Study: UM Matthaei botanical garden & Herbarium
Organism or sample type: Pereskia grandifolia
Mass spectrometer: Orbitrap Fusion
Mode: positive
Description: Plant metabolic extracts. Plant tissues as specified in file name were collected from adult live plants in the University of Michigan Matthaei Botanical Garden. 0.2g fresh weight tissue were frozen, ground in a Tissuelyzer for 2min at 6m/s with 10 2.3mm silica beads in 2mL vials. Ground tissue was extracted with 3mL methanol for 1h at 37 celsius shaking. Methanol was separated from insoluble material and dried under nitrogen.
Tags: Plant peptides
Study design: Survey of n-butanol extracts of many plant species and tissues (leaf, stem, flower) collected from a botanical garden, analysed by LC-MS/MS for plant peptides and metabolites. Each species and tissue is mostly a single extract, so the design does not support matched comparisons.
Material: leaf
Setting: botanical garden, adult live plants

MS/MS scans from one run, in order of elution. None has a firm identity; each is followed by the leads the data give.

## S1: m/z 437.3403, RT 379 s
**over 10%** 95.0857 [C7H11+]; 149.1322 [C11H17+]; 163.1491 [C12H19+]; 191.1794 [C14H23+]; 201.1643 [C15H21+]; 203.1796 [C15H23+]; 391.3354 [C29H43+ (loss of CH2O2)]; 437.3409 [C30H45O2+ (precursor)]
**up to 10%** 145.1009 [C11H13+]; 247.1695 [C16H23O2+]
ID: Best ion formula, uncertain: C30H45O2+. Confidence 0.88.

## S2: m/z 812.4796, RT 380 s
**over 10%** 95.0859 [C7H11+]; 189.1639 [C14H21+]; 191.1793 [C14H23+]; 201.1641 [C15H21+]; 203.1792 [C15H23+]; 205.1948 [C15H25+]; 247.1693 [C16H23O2+]; 249.1847 [C16H25O2+]; 393.3520 [C29H45+]; 439.3570 [C30H47O2+]
ID: [M+NH4]+ of C42H66O14; a weak lead is CC1(C)CCC2(C(=O)O)CCC3(C)C(=CCC4C5(C)CCC(OC6OC(CO)C(O)C(O)C6OC6OC(C(=O)O)C(O)C(O)C6O)C(C)(C)C5CCC43C)C2C1 or something close to it. Likely class: Prenol lipids. Confidence 0.52.
Structure candidates for C42H66O14 [M+NH4]+, most likely first: Calendulaglycoside E, CC1(C)CCC2(C(=O)O)CCC3(C)C(=CCC4C5(C)CCC(OC6OC(C(=O)O)C(OC7OC(CO)C(O)C(O)C7O)C(O)C6O)C(C)(C)C5CCC43C)C2C1 7%; CC1(C)CCC2(C(=O)O)CCC3(C)C(=CCC4C5(C)CCC(OC6OC(CO)C(O)C(O)C6OC6OC(C(=O)O)C(O)C(O)C6O)C(C)(C)C5CCC43C)C2C1 4%; something else 89%

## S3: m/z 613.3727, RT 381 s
**over 10%** 95.0860 [C7H11+]; 135.1169 [C10H15+]; 187.1482 [C14H19+]; 189.1640 [C14H21+]; 191.1795 [C14H23+]; 197.1321 [C15H17+]; 201.1275 [C14H17O+]; 203.1791 [C15H23+]; 215.1434 [C15H19O+]; 405.3157 [C29H41O+]
ID: C36H53O8+; most likely C36H52O8 as [M+H]+. No structure assigned. Confidence 0.84.

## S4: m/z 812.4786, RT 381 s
**over 10%** 189.1636 [C14H21+]; 191.1793 [C14H23+]; 201.1641 [C15H21+]; 203.1797 [C15H23+]; 205.1946 [C15H25+]; 217.1954 [C16H25+]; 235.1689 [C15H23O2+]; 247.1699 [C16H23O2+]; 249.1849 [C16H25O2+]; 439.3568 [C30H47O2+]
ID: [M+NH4]+ of C42H66O14; a weak lead is CC1(C)CCC2(C(=O)O)CCC3(C)C(=CCC4C5(C)CCC(OC6OC(CO)C(O)C(O)C6OC6OC(C(=O)O)C(O)C(O)C6O)C(C)(C)C5CCC43C)C2C1 or something close to it. Likely class: Prenol lipids. Confidence 0.52.
Structure candidates for C42H66O14 [M+NH4]+, most likely first: Calendulaglycoside E, CC1(C)CCC2(C(=O)O)CCC3(C)C(=CCC4C5(C)CCC(OC6OC(C(=O)O)C(OC7OC(CO)C(O)C(O)C7O)C(O)C6O)C(C)(C)C5CCC43C)C2C1 7%; CC1(C)CCC2(C(=O)O)CCC3(C)C(=CCC4C5(C)CCC(OC6OC(CO)C(O)C(O)C6OC6OC(C(=O)O)C(O)C(O)C6O)C(C)(C)C5CCC43C)C2C1 4%; something else 89%

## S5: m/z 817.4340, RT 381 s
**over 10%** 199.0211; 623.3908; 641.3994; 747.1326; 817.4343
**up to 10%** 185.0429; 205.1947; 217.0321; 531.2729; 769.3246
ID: Likely Wedelin, CC1(C)CCC2(C(=O)OC3OC(CO)C(O)C(O)C3O)CCC3(C)C(=CCC4C5(C)CCC(OC6OC(C(=O)O)C(O)C(O)C6O)C(C)(C)C5CCC43C)C2C1 or a close isomer (C42H66O14, [M+Na]+).

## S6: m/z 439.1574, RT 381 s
**over 10%** 95.0861 [C7H11+]; 109.1014 [C8H13+]; 189.1638 [C14H21+]; 191.1794 [C14H23+]; 203.1794 [C15H23+]; 205.1951 [C15H25+]; 217.1951; 249.1845 [C16H25O2+]; 393.3519; 439.1575 [C19H28NaO10+ (precursor)]
ID: C19H28NaO10+; most likely C19H28O10 as [M+Na]+. No structure assigned. This scan alone may not settle the call. Confidence 0.87.

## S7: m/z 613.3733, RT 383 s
**over 10%** 95.0862 [C7H11+]; 121.1015 [C9H13+]; 135.1169 [C10H15+]; 183.1165 [C14H15+]; 189.1640 [C14H21+]; 191.1794 [C14H23+]; 197.1324 [C15H17+]; 201.1641 [C15H21+]; 203.1796 [C15H23+]; 215.1432 [C15H19O+]
ID: C36H53O8+; most likely C36H52O8 as [M+H]+. No structure assigned. Confidence 0.83.

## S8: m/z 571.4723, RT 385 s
**over 10%** 67.0549 [C5H7+]; 69.0706 [C5H9+]; 79.0548 [C6H7+]; 83.0860 [C6H11+]; 93.0704 [C7H9+]; 95.0858 [C7H11+]; 97.1017 [C7H13+]; 111.1171 [C8H15+]; 121.1013 [C9H13+]; 571.4720 [C37H63O4+ (precursor)]
ID: Best ion formula, uncertain: C37H63O4+.

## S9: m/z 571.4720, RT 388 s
**over 10%** 69.0706 [C5H9+]; 79.0550 [C6H7+]; 81.0704 [C6H9+]; 83.0861 [C6H11+]; 93.0704 [C7H9+]; 97.1014 [C7H13+]; 121.1013 [C9H13+]; 135.1166 [C10H15+]; 191.1793 [C14H23+]; 571.4712 [C37H63O4+ (precursor)]
ID: Best ion formula, uncertain: C37H63O4+.

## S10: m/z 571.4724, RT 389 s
**over 10%** 67.0551 [C5H7+]; 69.0709 [C5H9+]; 81.0706 [C6H9+]; 83.0860 [C6H11+]; 93.0706 [C7H9+]; 95.0864 [C7H11+]; 97.1016 [C7H13+]; 107.0859 [C8H11+]; 121.1018 [C9H13+]; 571.4712 [C37H63O4+ (precursor)]
ID: Best ion formula, uncertain: C37H63O4+.

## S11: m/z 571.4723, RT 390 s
**over 10%** 67.0551 [C5H7+]; 69.0705 [C5H9+]; 83.0861 [C6H11+]; 93.0705 [C7H9+]; 95.0863 [C7H11+]; 97.1015 [C7H13+]; 111.1175 [C8H15+]; 121.1015 [C9H13+]; 135.1173 [C10H15+]; 571.4721 [C37H63O4+ (precursor)]
ID: Best ion formula, uncertain: C37H63O4+.

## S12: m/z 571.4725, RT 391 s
**over 10%** 55.0550 [C4H7+]; 67.0549 [C5H7+]; 69.0707 [C5H9+]; 81.0704 [C6H9+]; 83.0859 [C6H11+]; 93.0703 [C7H9+]; 95.0859 [C7H11+]; 97.1018 [C7H13+]; 121.1014 [C9H13+]; 571.4711 [C37H63O4+ (precursor)]
ID: Best ion formula, uncertain: C37H63O4+.

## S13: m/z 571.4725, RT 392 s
**over 10%** 57.0706 [C4H9+]; 67.0549 [C5H7+]; 69.0705 [C5H9+]; 81.0703 [C6H9+]; 83.0859 [C6H11+]; 95.0859 [C7H11+]; 97.1015 [C7H13+]; 121.1014 [C9H13+]; 135.1165 [C10H15+]; 571.4722 [C37H63O4+ (precursor)]
ID: Best ion formula, uncertain: C37H63O4+.

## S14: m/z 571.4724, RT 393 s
**over 10%** 67.0550 [C5H7+]; 69.0705 [C5H9+]; 81.0705 [C6H9+]; 83.0860 [C6H11+]; 93.0704 [C7H9+]; 95.0859 [C7H11+]; 97.1014 [C7H13+]; 107.0859 [C8H11+]; 121.1012 [C9H13+]; 571.4711 [C37H63O4+ (precursor)]
ID: Best ion formula, uncertain: C37H63O4+.

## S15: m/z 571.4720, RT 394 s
**over 10%** 55.0550 [C4H7+]; 67.0548 [C5H7+]; 69.0705 [C5H9+]; 81.0704 [C6H9+]; 83.0859 [C6H11+]; 93.0703 [C7H9+]; 95.0861 [C7H11+]; 97.1017 [C7H13+]; 121.1012 [C9H13+]; 571.4725 [C37H63O4+ (precursor)]
ID: Best ion formula, uncertain: C37H63O4+.

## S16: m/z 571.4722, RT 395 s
**over 10%** 67.0549 [C5H7+]; 69.0706 [C5H9+]; 81.0705 [C6H9+]; 83.0860 [C6H11+]; 93.0703 [C7H9+]; 95.0860 [C7H11+]; 97.1016 [C7H13+]; 111.1171 [C8H15+]; 121.1013 [C9H13+]; 571.4718 [C37H63O4+ (precursor)]
ID: Best ion formula, uncertain: C37H63O4+.

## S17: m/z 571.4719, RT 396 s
**over 10%** 67.0549 [C5H7+]; 69.0706 [C5H9+]; 79.0549 [C6H7+]; 81.0705 [C6H9+]; 83.0860 [C6H11+]; 93.0705 [C7H9+]; 97.1016 [C7H13+]; 111.1173 [C8H15+]; 121.1011 [C9H13+]; 571.4724 [C37H63O4+ (precursor)]
ID: Best ion formula, uncertain: C37H63O4+.

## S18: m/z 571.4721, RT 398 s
**over 10%** 55.0550 [C4H7+]; 69.0705 [C5H9+]; 71.0861 [C5H11+]; 81.0705 [C6H9+]; 83.0860 [C6H11+]; 93.0703 [C7H9+]; 95.0862 [C7H11+]; 97.1016 [C7H13+]; 121.1011 [C9H13+]; 571.4713 [C37H63O4+ (precursor)]
ID: Best ion formula, uncertain: C37H63O4+.

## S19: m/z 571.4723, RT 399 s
**over 10%** 55.0550 [C4H7+]; 57.0707 [C4H9+]; 69.0706 [C5H9+]; 81.0703 [C6H9+]; 83.0860 [C6H11+]; 93.0703 [C7H9+]; 95.0860 [C7H11+]; 97.1015 [C7H13+]; 121.1017 [C9H13+]; 571.4716 [C37H63O4+ (precursor)]
ID: Best ion formula, uncertain: C37H63O4+.

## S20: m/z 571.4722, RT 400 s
**over 10%** 67.0549 [C5H7+]; 69.0705 [C5H9+]; 79.0548 [C6H7+]; 81.0705 [C6H9+]; 83.0860 [C6H11+]; 93.0699 [C7H9+]; 95.0860 [C7H11+]; 97.1014 [C7H13+]; 121.1017 [C9H13+]; 571.4719 [C37H63O4+ (precursor)]
ID: Best ion formula, uncertain: C37H63O4+.

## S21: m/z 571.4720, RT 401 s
**over 10%** 67.0552 [C5H7+]; 69.0706 [C5H9+]; 79.0551 [C6H7+]; 81.0705 [C6H9+]; 83.0860 [C6H11+]; 93.0706 [C7H9+]; 95.0858 [C7H11+]; 97.1016 [C7H13+]; 121.1011 [C9H13+]; 571.4719 [C37H63O4+ (precursor)]
ID: Best ion formula, uncertain: C37H63O4+.

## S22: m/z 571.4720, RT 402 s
**over 10%** 55.0550 [C4H7+]; 57.0707 [C4H9+]; 67.0548 [C5H7+]; 69.0705 [C5H9+]; 83.0860 [C6H11+]; 93.0702 [C7H9+]; 95.0859 [C7H11+]; 97.1015 [C7H13+]; 121.1014 [C9H13+]; 571.4723 [C37H63O4+ (precursor)]
ID: Best ion formula, uncertain: C37H63O4+.

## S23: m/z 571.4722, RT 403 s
**over 10%** 69.0707 [C5H9+]; 79.0549 [C6H7+]; 81.0703 [C6H9+]; 83.0861 [C6H11+]; 93.0701 [C7H9+]; 95.0861 [C7H11+]; 97.1016 [C7H13+]; 111.1172 [C8H15+]; 121.1013 [C9H13+]; 571.4714 [C37H63O4+ (precursor)]
ID: Best ion formula, uncertain: C37H63O4+.

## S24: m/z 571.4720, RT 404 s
**over 10%** 67.0549 [C5H7+]; 69.0706 [C5H9+]; 81.0706 [C6H9+]; 83.0861 [C6H11+]; 93.0704 [C7H9+]; 95.0857 [C7H11+]; 97.1015 [C7H13+]; 109.1015 [C8H13+]; 121.1012 [C9H13+]; 571.4715 [C37H63O4+ (precursor)]
ID: Best ion formula, uncertain: C37H63O4+.

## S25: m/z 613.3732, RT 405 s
**over 10%** 121.1012 [C9H13+]; 135.1166 [C10H15+]; 189.1639 [C14H21+]; 191.1791 [C14H23+]; 197.1328 [C15H17+]; 201.1274 [C14H17O+]; 203.1799 [C15H23+]; 215.1428 [C15H19O+]; 243.1375 [C16H19O2+]; 405.3111
ID: C36H53O8+; most likely C36H52O8 as [M+H]+. No structure assigned. Confidence 0.84.

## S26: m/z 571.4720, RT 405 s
**over 10%** 67.0552 [C5H7+]; 69.0704 [C5H9+]; 81.0708 [C6H9+]; 83.0861 [C6H11+]; 93.0703 [C7H9+]; 95.0860 [C7H11+]; 97.1015 [C7H13+]; 109.1016 [C8H13+]; 121.1014 [C9H13+]; 571.4730 [C37H63O4+ (precursor)]
ID: Best ion formula, uncertain: C37H63O4+.

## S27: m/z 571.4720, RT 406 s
**over 10%** 67.0549 [C5H7+]; 69.0705 [C5H9+]; 79.0548 [C6H7+]; 81.0706 [C6H9+]; 83.0861 [C6H11+]; 93.0704 [C7H9+]; 95.0861 [C7H11+]; 97.1016 [C7H13+]; 121.1013 [C9H13+]; 571.4717 [C37H63O4+ (precursor)]
ID: Best ion formula, uncertain: C37H63O4+.

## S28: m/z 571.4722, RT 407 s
**over 10%** 69.0706 [C5H9+]; 79.0547 [C6H7+]; 81.0705 [C6H9+]; 83.0860 [C6H11+]; 93.0701 [C7H9+]; 95.0857 [C7H11+]; 97.1015 [C7H13+]; 107.0859 [C8H11+]; 121.1013 [C9H13+]; 571.4723 [C37H63O4+ (precursor)]
ID: Best ion formula, uncertain: C37H63O4+.

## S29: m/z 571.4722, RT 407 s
**over 10%** 55.0553; 67.0551 [C5H7+]; 69.0705 [C5H9+]; 81.0704 [C6H9+]; 83.0862 [C6H11+]; 93.0705 [C7H9+]; 95.0861 [C7H11+]; 97.1017 [C7H13+]; 121.1017 [C9H13+]; 571.4716 [C37H63O4+ (precursor)]
ID: Best ion formula, uncertain: C37H63O4+.

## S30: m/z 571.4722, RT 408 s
**over 10%** 69.0706 [C5H9+]; 81.0704 [C6H9+]; 83.0860 [C6H11+]; 93.0703 [C7H9+]; 95.0860 [C7H11+]; 97.1014 [C7H13+]; 107.0860 [C8H11+]; 111.1173 [C8H15+]; 121.1013 [C9H13+]; 571.4720 [C37H63O4+ (precursor)]
ID: Best ion formula, uncertain: C37H63O4+.

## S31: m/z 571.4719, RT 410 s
**over 10%** 69.0706 [C5H9+]; 81.0705 [C6H9+]; 83.0861 [C6H11+]; 93.0704 [C7H9+]; 95.0858 [C7H11+]; 97.1016 [C7H13+]; 107.0860 [C8H11+]; 121.1016 [C9H13+]; 135.1170 [C10H15+]; 571.4713 [C37H63O4+ (precursor)]
ID: Best ion formula, uncertain: C37H63O4+.

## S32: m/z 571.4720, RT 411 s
**over 10%** 69.0705 [C5H9+]; 79.0549 [C6H7+]; 81.0704 [C6H9+]; 83.0860 [C6H11+]; 93.0703 [C7H9+]; 97.1016 [C7H13+]; 107.0862 [C8H11+]; 111.1170 [C8H15+]; 121.1012 [C9H13+]; 571.4720 [C37H63O4+ (precursor)]
ID: Best ion formula, uncertain: C37H63O4+.

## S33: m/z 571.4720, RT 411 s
**over 10%** 67.0550 [C5H7+]; 69.0706 [C5H9+]; 81.0705 [C6H9+]; 83.0860 [C6H11+]; 93.0704 [C7H9+]; 95.0860 [C7H11+]; 97.1016 [C7H13+]; 121.1014 [C9H13+]; 135.1168 [C10H15+]; 571.4713 [C37H63O4+ (precursor)]
ID: Best ion formula, uncertain: C37H63O4+.

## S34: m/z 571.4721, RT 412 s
**over 10%** 55.0551 [C4H7+]; 57.0706 [C4H9+]; 69.0705 [C5H9+]; 81.0704 [C6H9+]; 83.0861 [C6H11+]; 93.0703 [C7H9+]; 95.0860 [C7H11+]; 97.1016 [C7H13+]; 121.1015 [C9H13+]; 571.4712 [C37H63O4+ (precursor)]
ID: Best ion formula, uncertain: C37H63O4+.
